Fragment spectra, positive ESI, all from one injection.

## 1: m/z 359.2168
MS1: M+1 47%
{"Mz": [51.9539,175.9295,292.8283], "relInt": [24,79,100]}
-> Tentative composition C20H32NaO4+. This scan alone may not settle the call. Some main peaks are unassigned, so the spectrum may be mixed. Observed at 27.7 min. CE 20.

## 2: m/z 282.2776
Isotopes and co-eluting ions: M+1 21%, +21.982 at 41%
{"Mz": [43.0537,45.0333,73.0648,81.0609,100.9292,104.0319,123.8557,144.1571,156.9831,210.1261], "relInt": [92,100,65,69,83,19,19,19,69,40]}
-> Composition C18H36NO+; not identified further. Some main peaks are unassigned, so the spectrum may be mixed. Observed at 27.7 min. CE 20.

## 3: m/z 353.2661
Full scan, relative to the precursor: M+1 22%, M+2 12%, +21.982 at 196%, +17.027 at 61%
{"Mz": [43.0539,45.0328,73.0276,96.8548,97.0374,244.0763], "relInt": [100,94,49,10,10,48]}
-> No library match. Ranked ion formulas (unconfirmed): C21H37O4+ 0.43. Fragments with one fitting formula: 73.0276 C3H5O2+, 45.0328 C2H5O+, 43.0539 C3H7+. Observed at 27.6 min. CE 20.

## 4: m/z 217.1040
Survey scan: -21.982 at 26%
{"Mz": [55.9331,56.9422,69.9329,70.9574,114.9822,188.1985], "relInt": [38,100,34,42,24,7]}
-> Likely inorganic or metal-containing ion. Confidence 0.80. Observed at 27.7 min. CE 20.

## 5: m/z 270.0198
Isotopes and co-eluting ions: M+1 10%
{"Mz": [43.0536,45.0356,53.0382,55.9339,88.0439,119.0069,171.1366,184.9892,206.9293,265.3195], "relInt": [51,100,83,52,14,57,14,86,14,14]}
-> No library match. No formula scored well. Fragments with one fitting formula: 53.0382 C4H5+, 43.0536 C3H7+. Observed at 27.7 min. CE 20.

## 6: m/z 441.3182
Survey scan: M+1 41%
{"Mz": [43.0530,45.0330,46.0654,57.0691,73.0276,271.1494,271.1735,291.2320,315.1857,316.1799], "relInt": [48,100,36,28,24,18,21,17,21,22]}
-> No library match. No formula scored well. Fragments with one fitting formula: 73.0276 C3H5O2+, 57.0691 C4H9+, 46.0654 C2H8N+, 45.0330 C2H5O+. Observed at 27.7 min. CE 20.

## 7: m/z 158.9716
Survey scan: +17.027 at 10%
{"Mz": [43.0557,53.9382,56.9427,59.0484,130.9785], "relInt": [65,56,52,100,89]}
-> Likely inorganic or metal-containing ion. This scan alone may not settle the call. Confidence 0.75. Observed at 27.7 min. CE 20.

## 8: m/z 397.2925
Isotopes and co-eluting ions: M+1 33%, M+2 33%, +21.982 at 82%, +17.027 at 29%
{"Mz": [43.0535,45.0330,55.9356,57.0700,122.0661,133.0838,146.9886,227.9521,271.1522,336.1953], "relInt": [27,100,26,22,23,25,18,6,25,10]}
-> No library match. Ranked ion formulas (unconfirmed): C23H41O5+ 0.54. Top candidate: [M+H]+ of C23H40O5. Fragments with one fitting formula: 57.0700 C4H9+, 45.0330 C2H5O+, 43.0535 C3H7+. Observed at 27.7 min. CE 20.

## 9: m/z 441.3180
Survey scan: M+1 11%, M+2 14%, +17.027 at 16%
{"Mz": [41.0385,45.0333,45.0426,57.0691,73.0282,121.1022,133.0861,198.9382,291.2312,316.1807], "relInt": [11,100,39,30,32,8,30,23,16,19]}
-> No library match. No formula scored well. Fragments with one fitting formula: 73.0282 C3H5O2+, 57.0691 C4H9+, 45.0333 C2H5O+, 41.0385 C3H5+. Observed at 27.7 min. CE 20.

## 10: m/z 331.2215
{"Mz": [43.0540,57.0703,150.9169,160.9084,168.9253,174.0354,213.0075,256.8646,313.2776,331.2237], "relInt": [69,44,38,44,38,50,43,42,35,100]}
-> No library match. No formula scored well. Fragments with one fitting formula: 57.0703 C4H9+, 43.0540 C3H7+. Observed at 27.7 min. CE 20.

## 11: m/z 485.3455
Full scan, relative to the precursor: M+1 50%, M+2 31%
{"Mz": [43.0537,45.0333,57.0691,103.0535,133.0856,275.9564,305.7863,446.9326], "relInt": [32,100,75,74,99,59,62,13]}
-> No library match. Ranked ion formulas (unconfirmed): C27H49O7+ 0.75. Top candidate: [M+H]+ of C27H48O7. Under C27H49O7+: fragment formulas: 103.0535 C8H7+, 57.0691 C4H9+, 45.0333 C2H5O+, 43.0537 C3H7+. Observed at 27.7 min. CE 20.

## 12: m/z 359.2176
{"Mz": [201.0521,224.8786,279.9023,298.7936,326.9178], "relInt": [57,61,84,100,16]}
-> Tentative composition C20H32NaO4+. This scan alone may not settle the call. Some main peaks are unassigned, so the spectrum may be mixed. Observed at 27.7 min. CE 20.

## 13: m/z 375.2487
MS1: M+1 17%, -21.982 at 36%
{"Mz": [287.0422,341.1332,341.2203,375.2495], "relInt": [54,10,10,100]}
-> Tentative composition C21H36NaO4+. Another ion of the same compound would help confirm this. Observed at 27.7 min. CE 20.

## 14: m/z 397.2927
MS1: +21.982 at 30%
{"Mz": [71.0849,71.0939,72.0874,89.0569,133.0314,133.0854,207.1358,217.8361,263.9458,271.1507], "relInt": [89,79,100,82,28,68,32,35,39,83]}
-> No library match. No formula scored well. Fragments with one fitting formula: 133.0854 C6H13O3+, 71.0849 C5H11+. Observed at 27.7 min. CE 20.

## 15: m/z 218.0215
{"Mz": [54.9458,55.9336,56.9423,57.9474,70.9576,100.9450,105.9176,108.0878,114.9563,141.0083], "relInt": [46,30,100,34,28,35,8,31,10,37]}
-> Likely inorganic or metal-containing ion. Confidence 0.65. Observed at 27.7 min. CE 20.

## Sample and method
Organism or sample type: Homo sapiens
Acquired on: Bruker TIMS tof MS
Material: urine
Extract: FASP residue (concentrate)
This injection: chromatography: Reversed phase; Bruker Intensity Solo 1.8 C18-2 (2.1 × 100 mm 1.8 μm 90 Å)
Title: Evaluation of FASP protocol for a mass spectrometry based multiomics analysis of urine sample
